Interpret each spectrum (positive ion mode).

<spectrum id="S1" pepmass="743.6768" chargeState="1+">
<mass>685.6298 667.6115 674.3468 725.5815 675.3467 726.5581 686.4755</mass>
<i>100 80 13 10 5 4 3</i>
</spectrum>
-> Tentative composition C49H88N2NaO+. This scan alone may not settle the call. RT = 2000 s

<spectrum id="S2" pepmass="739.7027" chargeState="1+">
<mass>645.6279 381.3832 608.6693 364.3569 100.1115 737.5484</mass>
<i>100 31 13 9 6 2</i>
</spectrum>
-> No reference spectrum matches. Tentative formulas, best first: C49H91N2O2+ (85% of fragment height). Low-mass fragments fit 100.1115 C6H14N+. RT = 1988 s

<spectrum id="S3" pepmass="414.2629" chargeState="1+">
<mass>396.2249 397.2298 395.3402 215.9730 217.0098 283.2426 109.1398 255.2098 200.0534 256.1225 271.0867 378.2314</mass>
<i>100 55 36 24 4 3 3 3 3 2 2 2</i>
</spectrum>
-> The ion is C25H36NO4+. This scan alone may not settle the call. Much of the strong signal is not assigned to this ion. RT = 1973 s

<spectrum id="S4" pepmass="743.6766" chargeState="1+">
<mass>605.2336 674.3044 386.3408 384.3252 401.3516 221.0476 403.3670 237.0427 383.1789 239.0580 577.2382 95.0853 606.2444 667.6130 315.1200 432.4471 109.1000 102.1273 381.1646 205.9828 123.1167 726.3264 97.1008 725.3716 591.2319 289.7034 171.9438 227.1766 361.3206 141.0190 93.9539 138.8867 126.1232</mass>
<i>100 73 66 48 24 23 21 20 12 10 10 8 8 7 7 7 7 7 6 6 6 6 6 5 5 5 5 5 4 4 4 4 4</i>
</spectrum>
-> Tentative composition C49H88N2NaO+. This scan alone may not settle the call. RT = 1987 s

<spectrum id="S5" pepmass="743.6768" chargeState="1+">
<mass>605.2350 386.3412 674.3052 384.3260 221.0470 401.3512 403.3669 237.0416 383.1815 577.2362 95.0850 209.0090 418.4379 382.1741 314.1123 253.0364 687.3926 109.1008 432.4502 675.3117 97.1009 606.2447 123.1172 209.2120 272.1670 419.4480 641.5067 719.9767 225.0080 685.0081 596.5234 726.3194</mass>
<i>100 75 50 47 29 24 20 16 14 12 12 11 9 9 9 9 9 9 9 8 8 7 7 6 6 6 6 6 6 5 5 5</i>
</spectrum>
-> Tentative composition C49H88N2NaO+. This scan alone may not settle the call. RT = 1999 s

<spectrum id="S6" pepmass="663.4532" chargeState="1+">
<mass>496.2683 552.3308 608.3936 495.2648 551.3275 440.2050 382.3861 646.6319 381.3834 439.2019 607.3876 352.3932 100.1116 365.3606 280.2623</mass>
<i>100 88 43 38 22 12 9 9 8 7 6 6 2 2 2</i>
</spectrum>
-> The ion is C42H64O4P+. RT = 1979 s

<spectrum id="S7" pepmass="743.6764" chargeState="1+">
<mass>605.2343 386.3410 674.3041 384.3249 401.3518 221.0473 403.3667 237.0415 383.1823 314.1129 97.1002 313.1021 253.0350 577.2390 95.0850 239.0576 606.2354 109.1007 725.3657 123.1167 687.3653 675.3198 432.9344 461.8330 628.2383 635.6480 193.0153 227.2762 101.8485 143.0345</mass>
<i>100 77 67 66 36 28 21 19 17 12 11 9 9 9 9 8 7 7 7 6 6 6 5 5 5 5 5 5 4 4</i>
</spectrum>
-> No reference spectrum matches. No confident formula. Low-mass fragments fit 123.1167 C9H15+, 109.1007 C8H13+, 97.1002 C7H13+, 95.0850 C7H11+. RT = 1976 s

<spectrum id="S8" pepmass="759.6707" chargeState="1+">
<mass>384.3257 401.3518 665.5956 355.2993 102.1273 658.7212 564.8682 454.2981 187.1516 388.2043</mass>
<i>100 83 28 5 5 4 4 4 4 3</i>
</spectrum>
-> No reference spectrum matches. Tentative formulas, best first: C44H92N2O5P+ (79% of fragment height); C51H87N2O2+ (79% of fragment height). RT = 1984 s

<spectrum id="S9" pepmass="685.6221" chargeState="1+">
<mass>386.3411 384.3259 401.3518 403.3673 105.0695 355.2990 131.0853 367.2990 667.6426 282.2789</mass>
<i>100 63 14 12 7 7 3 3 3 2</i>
<ion>"C26H44NO+" "C26H42NO+" "C26H45N2O+" "C26H47N2O+" "C8H9+" "C25H39O+" "" "" "" ""</ion>
</spectrum>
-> Tentative composition C44H81N2O3+. Estimated probability 0.67. RT = 1970 s.
Structure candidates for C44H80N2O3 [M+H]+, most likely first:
  CCCCCCCCCCCCCCCCCC(=O)NCc1cccc(CNC(=O)CCCCCCCCCCC(O)CCCCCC)c1, p=0.15
  CCCCCCCCCCCCCCCCCC(=O)NCc1ccc(CNC(=O)CCCCCCCCCCC(O)CCCCCC)cc1 (in silico), p=0.04
  other, p=0.81

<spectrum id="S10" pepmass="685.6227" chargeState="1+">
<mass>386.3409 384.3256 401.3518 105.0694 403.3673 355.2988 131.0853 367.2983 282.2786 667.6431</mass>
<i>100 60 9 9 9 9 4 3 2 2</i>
<ion>"C26H44NO+" "C26H42NO+" "C26H45N2O+" "C8H9+" "C26H47N2O+" "C25H39O+" "C10H11+" "" "" ""</ion>
</spectrum>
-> Tentative composition C44H81N2O3+. Estimated probability 0.67. RT = 1982 s.
Structure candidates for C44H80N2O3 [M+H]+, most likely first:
  CCCCCCCCCCCCCCCCCC(=O)NCc1cccc(CNC(=O)CCCCCCCCCCC(O)CCCCCC)c1, p=0.15
  CCCCCCCCCCCCCCCCCC(=O)NCc1ccc(CNC(=O)CCCCCCCCCCC(O)CCCCCC)cc1 (in silico), p=0.04
  other, p=0.81

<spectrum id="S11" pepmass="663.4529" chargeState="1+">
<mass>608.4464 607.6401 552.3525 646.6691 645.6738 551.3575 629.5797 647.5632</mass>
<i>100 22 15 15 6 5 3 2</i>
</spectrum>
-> The ion is C42H64O4P+. This scan alone may not settle the call. Much of the strong signal is not assigned to this ion. RT = 1993 s

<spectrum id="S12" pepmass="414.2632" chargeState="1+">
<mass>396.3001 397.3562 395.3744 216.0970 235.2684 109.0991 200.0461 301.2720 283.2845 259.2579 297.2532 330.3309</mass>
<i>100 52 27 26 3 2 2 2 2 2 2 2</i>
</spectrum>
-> The ion is C25H36NO4+. This scan alone may not settle the call. Much of the strong signal is not assigned to this ion. RT = 1997 s

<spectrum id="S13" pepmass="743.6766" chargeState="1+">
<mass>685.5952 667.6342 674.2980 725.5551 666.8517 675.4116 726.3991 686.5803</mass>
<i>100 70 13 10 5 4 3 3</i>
<ion>"C45H78N2NaO+ (loss of C4H10)" "" "" "" "" "" "" ""</ion>
</spectrum>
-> The ion is C49H88N2NaO+. This scan alone may not settle the call. Estimated probability 0.90. RT = 1988 s

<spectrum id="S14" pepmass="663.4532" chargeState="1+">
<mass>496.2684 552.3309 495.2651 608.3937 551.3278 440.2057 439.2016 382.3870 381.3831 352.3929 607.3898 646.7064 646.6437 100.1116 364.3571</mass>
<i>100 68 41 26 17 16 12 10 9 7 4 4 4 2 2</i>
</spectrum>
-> The ion is C42H64O4P+. RT = 2002 s

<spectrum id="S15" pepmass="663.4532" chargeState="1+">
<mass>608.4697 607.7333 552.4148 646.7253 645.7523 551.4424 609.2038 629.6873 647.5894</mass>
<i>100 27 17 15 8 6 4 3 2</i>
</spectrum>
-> The ion is C42H64O4P+. This scan alone may not settle the call. Much of the strong signal is not assigned to this ion. RT = 1979 s

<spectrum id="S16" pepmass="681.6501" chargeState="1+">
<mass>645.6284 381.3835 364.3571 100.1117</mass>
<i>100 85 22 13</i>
<ion>"C42H81N2O2+ (loss of 2 H2O)" "C24H49N2O+" "C24H46NO+" "C6H14N+"</ion>
</spectrum>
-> [M+H]+ of C42H84N2O4; a weak lead is CCCCCCC(O)CCCCCCCCCCC(=O)NCCCCCCNC(=O)CCCCCCCCCCC(O)CCCCCC or something close to it. Class: Fatty Acyls. Estimated probability 0.58. RT = 1979 s.
Structure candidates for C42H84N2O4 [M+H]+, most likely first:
  CCCCCCC(O)CCCCCCCCCCC(=O)NCCCCCCNC(=O)CCCCCCCCCCC(O)CCCCCC, p=0.58
  other, p=0.42

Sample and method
Source given for the study: soil microbial community
Instrument: LTQ Orbitrap Velos Pro
Study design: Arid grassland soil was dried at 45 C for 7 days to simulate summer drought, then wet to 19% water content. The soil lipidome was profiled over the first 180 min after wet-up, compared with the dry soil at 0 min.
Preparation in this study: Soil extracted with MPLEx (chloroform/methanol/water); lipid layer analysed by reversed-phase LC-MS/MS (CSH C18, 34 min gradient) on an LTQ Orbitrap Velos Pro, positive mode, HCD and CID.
Material: arid grassland soil
Treatment: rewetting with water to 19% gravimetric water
Time: 90 min after wet-up
Method: LC-MS/MS positive mode, reversed-phase lipidomics
Data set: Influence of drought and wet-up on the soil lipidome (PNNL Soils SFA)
Keywords: soil lipidomics, drought, wet-up
MassIVE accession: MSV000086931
